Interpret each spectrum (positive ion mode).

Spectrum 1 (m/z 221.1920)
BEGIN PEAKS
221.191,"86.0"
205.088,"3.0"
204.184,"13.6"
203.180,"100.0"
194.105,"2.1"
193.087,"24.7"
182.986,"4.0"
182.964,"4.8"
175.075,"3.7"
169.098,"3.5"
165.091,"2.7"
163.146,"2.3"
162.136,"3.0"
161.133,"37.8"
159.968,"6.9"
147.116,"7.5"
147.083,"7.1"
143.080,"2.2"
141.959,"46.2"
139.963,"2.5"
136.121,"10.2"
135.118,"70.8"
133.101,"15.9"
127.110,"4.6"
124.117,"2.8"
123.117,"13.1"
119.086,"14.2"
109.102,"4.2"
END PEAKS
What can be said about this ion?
Ion formula probably C15H25O+. Estimated probability 0.87. It comes off at 5.1 min.
Assigned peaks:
- 109.102 C8H13+
- 119.086 C9H11+
- 123.117 C9H15+ (C6H10O lost)
- 133.101 C10H13+ (C5H12O lost)
- 147.116 C11H15+ (C4H10O lost)
- 161.133 C12H17+ (C3H8O lost)
- 203.180 C15H23+ (H2O lost)
- 221.191 C15H25O+ (precursor)

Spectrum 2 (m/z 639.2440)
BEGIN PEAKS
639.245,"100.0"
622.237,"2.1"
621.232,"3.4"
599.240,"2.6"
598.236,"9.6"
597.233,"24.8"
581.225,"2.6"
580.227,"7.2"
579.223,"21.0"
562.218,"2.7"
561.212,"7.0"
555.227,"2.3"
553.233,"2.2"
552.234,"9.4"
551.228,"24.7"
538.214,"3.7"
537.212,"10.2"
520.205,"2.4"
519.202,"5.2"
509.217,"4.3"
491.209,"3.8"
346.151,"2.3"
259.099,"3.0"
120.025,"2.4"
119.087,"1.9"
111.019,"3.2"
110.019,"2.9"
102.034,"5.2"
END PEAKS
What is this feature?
Ion formula probably C35H35N4O8+. This spectrum alone may not be enough to confirm it. Estimated probability 0.62. It comes off at 5.1 min.
Assigned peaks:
- 102.034 C7H4N+
- 111.019 C4H3N2O2+
- 259.099 C16H11N4+
- 537.212 C31H29N4O5+
- 551.228 C32H31N4O5+ (C3H4O3 lost)
- 561.212 C33H29N4O5+ (C2H6O3 lost)
- 579.223 C33H31N4O6+ (C2H4O2 lost)
- 597.233 C33H33N4O7+ (C2H2O lost)
- 639.245 C35H35N4O8+ (precursor)

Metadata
Source given for the study: Fungus from Brazilian amazon
Mass spectrometer: Xevo G2-S QTof
Setting: Brazilian Amazon
Method: Xevo G2-S QTof
Project: Metabolomic of Fungus from Brazilian amazon
MassIVE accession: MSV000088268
